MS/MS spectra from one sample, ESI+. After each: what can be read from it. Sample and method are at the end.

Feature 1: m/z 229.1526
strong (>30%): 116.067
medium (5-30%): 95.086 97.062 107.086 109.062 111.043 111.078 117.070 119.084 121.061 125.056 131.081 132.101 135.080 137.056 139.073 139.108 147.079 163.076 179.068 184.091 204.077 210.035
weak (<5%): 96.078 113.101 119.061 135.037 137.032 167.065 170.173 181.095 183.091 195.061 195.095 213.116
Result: Low-mass fragments fit 131.081 C5H11N2O2+. Eluted at 1.1 min.

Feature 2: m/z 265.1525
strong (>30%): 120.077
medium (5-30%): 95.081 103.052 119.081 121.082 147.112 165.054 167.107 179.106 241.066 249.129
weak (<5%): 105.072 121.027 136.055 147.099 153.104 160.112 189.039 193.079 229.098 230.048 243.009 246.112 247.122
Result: Low-mass fragments fit 147.112 C6H15N2O2+, 119.081 C4H11N2O2+. Eluted at 1.3 min.

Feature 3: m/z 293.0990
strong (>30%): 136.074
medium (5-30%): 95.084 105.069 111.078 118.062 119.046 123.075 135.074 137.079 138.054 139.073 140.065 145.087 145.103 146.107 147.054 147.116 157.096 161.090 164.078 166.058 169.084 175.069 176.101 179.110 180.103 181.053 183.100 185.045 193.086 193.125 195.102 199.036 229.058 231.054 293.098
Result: Unassigned. Eluted at 1.9 min.

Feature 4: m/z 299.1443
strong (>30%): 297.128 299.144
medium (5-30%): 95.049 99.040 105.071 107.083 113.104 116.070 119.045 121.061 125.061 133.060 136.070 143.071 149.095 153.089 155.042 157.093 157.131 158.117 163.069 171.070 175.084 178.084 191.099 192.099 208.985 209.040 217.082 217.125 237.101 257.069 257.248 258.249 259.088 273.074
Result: Low-mass fragments fit 105.071 C8H9+, 95.049 C6H7O+. Eluted at 2.0 min.

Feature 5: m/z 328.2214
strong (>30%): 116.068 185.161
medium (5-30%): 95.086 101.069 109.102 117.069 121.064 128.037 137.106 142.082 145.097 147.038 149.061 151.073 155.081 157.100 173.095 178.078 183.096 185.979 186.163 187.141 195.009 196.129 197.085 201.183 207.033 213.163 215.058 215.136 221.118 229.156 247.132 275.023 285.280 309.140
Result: Tentative composition C16H30N3O4+. Eluted at 2.2 min.

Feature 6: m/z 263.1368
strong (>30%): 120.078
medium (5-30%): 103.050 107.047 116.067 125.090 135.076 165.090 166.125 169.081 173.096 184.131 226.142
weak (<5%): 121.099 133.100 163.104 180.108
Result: Ion C12H20N2NaO3+, likely [M+Na]+ of C12H20N2O3; structure open. A better scan would help confirm this. Eluted at 2.2 min.

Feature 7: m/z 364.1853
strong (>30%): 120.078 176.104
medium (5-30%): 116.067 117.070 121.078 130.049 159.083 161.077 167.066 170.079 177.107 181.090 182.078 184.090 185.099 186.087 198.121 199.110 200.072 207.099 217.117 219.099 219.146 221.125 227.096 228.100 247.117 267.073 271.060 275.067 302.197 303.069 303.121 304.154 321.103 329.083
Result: Ion C18H26N3O5+, likely [M+H]+ of C18H25N3O5; structure open. A better scan would help confirm this. Eluted at 2.3 min.
Candidates for C18H25N3O5 [M+H]+, with the chance of each: Phe-Thr-Pro, CC(O)C(NC(=O)C(N)Cc1ccccc1)C(=O)N1CCCC1C(=O)O 0.38; Thr-Phe-Pro, CC(O)C(N)C(=O)NC(Cc1ccccc1)C(=O)N1CCCC1C(=O)O 0.08; none of these 0.54

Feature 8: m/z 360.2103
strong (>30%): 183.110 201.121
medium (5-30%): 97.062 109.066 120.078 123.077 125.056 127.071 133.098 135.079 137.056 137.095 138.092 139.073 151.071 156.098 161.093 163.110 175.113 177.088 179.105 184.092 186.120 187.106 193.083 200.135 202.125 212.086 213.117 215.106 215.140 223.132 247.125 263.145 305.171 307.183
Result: Tentative composition C16H30N3O6+. A better scan would help confirm this. Eluted at 3.0 min.

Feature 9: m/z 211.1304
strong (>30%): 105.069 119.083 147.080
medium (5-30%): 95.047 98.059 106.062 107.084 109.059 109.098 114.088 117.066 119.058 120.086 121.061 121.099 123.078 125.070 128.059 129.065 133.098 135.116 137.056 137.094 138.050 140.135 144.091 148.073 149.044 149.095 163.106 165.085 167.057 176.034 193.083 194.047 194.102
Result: Tentative composition C10H20NaO3+. A better scan would help confirm this. Eluted at 3.0 min.

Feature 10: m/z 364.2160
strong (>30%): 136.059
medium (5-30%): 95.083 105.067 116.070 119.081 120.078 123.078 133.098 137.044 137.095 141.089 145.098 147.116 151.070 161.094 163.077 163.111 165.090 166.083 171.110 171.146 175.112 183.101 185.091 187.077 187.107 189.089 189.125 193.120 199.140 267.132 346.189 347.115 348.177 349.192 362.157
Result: Low-mass fragments fit 147.116 C11H15+, 119.081 C4H11N2O2+, 116.070 C5H10NO2+. Eluted at 3.0 min.

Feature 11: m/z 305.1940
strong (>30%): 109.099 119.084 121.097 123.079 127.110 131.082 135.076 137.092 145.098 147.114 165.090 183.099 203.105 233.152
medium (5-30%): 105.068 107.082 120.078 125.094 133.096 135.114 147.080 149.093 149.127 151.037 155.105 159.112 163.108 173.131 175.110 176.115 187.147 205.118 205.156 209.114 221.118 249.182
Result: Unknown. Eluted at 3.1 min.

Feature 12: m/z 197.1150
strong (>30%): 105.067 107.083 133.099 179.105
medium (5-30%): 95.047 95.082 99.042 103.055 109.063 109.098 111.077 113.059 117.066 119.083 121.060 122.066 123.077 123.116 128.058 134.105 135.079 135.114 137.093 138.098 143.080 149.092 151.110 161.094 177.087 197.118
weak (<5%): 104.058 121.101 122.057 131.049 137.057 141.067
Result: Tentative composition C9H18NaO3+. Eluted at 3.1 min.

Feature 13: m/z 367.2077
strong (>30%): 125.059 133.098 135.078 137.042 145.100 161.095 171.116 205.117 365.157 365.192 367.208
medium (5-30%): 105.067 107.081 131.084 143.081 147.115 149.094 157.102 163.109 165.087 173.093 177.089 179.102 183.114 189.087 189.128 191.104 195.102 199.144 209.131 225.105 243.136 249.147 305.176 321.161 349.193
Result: Low-mass fragments fit 171.116 C13H15+, 157.102 C12H13+, 143.081 C6H11N2O2+, 107.081 C3H11N2O2+. Eluted at 3.5 min.

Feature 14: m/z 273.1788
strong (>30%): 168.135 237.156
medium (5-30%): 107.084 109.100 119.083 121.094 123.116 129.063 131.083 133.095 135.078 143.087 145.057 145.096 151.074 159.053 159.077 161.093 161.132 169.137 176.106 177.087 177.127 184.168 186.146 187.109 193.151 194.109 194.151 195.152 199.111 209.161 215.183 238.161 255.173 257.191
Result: Tentative composition C13H25N2O4+. A better scan would help confirm this. Eluted at 3.5 min.

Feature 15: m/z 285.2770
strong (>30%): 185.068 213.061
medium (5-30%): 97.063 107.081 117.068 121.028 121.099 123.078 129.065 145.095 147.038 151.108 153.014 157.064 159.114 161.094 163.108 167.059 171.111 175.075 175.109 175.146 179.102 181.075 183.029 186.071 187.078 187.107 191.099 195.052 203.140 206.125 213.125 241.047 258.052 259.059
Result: Unknown. Eluted at 3.5 min.

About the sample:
Organism: Atta texana
Instrument: maXis
Run details: material: fungus garden; setting: fungus garden layer A; extract: dichloromethane-methanol (2:1); method: C18 reversed phase LC, maXis Q-TOF, ESI positive
Dataset: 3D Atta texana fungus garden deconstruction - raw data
